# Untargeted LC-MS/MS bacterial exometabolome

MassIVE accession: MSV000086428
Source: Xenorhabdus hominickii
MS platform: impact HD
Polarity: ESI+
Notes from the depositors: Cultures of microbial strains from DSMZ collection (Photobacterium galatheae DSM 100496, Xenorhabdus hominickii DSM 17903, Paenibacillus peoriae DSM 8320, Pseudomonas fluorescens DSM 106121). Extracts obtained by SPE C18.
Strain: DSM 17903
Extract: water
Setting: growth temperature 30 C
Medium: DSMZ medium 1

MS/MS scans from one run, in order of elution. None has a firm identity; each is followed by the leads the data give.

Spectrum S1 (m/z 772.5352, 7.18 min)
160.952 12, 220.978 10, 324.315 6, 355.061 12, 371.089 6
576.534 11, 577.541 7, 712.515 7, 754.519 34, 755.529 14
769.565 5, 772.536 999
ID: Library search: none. No formula scored well. Losses from the precursor: H2O to 754.519, C2H4O2 to 712.515.

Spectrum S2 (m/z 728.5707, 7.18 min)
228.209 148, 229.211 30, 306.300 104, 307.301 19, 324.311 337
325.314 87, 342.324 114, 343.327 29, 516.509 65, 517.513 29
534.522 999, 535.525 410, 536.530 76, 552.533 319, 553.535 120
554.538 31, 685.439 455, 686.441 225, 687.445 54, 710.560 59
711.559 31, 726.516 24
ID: Best ion formula, uncertain: C41H78NO9+. Likely class: Sphingolipids.
Annotated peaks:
- 534.522: C35H68NO2+
- 552.533: C35H70NO3+
- 710.560: C41H76NO8+ (H2O lost)

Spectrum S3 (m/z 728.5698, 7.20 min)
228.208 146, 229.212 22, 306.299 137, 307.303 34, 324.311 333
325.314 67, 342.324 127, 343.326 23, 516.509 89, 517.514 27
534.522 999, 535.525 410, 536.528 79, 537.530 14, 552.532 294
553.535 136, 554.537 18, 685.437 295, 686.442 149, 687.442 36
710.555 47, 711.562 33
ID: Best ion formula, uncertain: C41H78NO9+. Likely class: Sphingolipids.
Annotated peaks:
- 516.509: C35H66NO+
- 534.522: C35H68NO2+
- 552.532: C35H70NO3+
- 710.555: C41H76NO8+ (H2O lost)

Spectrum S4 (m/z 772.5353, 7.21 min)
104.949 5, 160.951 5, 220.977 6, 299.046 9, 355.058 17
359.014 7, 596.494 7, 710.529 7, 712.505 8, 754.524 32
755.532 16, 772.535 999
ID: Best ion formula, uncertain: C43H75NNaO9+.
Annotated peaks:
- 710.529: C42H73NNaO6+ (CH2O3 lost)
- 754.524: C43H73NNaO8+ (H2O lost)
- 772.535: C43H75NNaO9+ (precursor)

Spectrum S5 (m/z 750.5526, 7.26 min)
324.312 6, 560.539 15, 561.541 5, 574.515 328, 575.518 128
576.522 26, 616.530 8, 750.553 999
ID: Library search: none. Candidate ion formulas, none certain: C43H76NO9+ 0.38; C41H77NNaO9+ 0.12. Losses from the precursor: C6H8O6 to 574.515.

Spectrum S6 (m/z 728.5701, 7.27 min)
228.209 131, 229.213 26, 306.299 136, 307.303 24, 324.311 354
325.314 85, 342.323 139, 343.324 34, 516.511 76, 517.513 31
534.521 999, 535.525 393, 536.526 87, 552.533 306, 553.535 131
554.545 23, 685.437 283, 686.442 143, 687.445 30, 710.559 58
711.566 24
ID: Best ion formula, uncertain: C41H78NO9+. Likely class: Sphingolipids.
Annotated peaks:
- 516.511: C35H66NO+
- 534.521: C35H68NO2+
- 552.533: C35H70NO3+
- 710.559: C41H76NO8+ (H2O lost)

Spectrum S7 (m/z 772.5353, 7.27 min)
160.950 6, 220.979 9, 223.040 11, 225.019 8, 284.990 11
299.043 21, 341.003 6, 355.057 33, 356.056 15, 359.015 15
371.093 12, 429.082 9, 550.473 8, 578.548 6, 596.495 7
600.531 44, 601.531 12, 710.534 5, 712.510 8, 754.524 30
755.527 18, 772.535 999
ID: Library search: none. No formula scored well. Losses from the precursor: H2O to 754.524, C2H4O2 to 712.510.

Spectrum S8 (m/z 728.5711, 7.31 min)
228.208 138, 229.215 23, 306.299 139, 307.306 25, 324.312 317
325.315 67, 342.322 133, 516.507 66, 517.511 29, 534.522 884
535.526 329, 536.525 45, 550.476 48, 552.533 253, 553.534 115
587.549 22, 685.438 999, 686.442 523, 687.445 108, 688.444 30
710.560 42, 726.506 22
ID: Best ion formula, uncertain: C41H78NO9+. Some main peaks are unassigned, so the spectrum may be mixed.

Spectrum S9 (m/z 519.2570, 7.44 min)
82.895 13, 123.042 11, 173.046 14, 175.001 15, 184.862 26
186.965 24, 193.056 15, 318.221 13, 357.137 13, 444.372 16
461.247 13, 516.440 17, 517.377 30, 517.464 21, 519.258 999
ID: Ion formula C27H34F3N4O3+; adduct and structure open. This scan alone may not settle the call.

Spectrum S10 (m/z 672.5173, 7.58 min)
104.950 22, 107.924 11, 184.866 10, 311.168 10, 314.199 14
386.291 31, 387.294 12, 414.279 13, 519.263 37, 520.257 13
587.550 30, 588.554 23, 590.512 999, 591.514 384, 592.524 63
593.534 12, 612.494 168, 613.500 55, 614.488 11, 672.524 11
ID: Likely inorganic or metal-containing ion.

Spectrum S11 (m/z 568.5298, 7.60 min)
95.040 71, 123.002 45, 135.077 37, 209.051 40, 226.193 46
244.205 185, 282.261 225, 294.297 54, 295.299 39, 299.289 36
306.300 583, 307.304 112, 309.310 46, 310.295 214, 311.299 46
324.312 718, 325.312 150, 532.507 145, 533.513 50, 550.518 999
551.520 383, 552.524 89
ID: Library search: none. No formula scored well. Losses from the precursor: H2O to 550.518, 2 H2O to 532.507.

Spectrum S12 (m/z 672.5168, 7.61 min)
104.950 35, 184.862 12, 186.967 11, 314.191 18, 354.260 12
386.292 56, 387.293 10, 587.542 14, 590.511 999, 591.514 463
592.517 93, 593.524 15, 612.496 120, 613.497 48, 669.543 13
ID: Likely inorganic or metal-containing ion.

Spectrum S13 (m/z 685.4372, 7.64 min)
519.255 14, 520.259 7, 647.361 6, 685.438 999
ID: Best ion formula, uncertain: C42H63NaO4P+. This ion alone may not settle the call.

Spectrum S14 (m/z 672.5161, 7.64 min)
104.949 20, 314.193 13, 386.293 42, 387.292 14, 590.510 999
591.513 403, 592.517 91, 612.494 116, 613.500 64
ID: Likely inorganic or metal-containing ion.

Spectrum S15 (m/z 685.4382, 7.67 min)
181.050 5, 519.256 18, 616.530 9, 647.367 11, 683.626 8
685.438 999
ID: Best ion formula, uncertain: C42H63NaO4P+. This ion alone may not settle the call.

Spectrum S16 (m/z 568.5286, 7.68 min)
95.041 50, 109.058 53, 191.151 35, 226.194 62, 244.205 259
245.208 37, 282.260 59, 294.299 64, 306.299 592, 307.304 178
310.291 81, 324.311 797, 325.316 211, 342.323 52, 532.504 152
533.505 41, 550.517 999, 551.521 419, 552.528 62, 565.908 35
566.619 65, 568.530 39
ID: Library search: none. No formula scored well. Losses from the precursor: H2O to 550.517, 2 H2O to 532.504.

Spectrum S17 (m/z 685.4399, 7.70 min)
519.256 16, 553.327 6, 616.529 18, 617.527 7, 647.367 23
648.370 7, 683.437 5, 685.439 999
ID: Best ion formula, uncertain: C42H63NaO4P+. This ion alone may not settle the call.

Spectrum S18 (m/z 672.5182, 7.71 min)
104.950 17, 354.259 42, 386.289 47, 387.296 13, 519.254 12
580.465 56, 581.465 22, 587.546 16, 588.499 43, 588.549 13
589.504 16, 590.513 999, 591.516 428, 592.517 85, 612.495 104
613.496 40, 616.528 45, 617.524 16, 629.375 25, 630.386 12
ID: Likely inorganic or metal-containing ion.

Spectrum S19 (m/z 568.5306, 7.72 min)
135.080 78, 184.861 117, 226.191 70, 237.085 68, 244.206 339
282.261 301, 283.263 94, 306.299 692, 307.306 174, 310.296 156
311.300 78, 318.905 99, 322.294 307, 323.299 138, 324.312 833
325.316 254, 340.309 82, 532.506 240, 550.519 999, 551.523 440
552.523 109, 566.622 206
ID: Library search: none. No formula scored well. Losses from the precursor: H2O to 550.519, 2 H2O to 532.506.

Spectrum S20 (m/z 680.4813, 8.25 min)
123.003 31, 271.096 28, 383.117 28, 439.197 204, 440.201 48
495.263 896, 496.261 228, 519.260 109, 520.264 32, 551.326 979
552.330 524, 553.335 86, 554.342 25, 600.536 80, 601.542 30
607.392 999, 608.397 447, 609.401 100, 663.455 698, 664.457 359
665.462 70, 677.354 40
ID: Best ion formula, uncertain: C42H67NO4P+. Likely class: Organic phosphoric acids and derivatives.
Annotated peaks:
- 495.263: C30H40O4P+
- 496.261: C29H39NO4P+
- 551.326: C34H48O4P+
- 607.392: C38H56O4P+ (C4H11N lost)
- 663.455: C42H64O4P+ (NH3 lost)

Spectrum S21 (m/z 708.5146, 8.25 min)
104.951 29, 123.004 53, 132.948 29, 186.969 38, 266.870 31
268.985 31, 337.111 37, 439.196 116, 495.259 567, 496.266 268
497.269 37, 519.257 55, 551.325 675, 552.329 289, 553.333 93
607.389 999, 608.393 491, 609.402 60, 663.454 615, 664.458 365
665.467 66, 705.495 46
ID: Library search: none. Candidate ion formulas, none certain: C37H75NO9P+ 0.11. Losses from the precursor: C2H7N to 663.454.

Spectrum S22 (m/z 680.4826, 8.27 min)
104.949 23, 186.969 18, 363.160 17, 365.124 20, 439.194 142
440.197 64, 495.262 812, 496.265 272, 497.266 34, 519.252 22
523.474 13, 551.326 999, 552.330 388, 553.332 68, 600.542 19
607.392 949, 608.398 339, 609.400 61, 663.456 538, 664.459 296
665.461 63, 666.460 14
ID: Best ion formula, uncertain: C42H67NO4P+. Likely class: Organic phosphoric acids and derivatives.
Annotated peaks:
- 495.262: C30H40O4P+
- 551.326: C34H48O4P+
- 607.392: C38H56O4P+ (C4H11N lost)
- 663.456: C42H64O4P+ (NH3 lost)
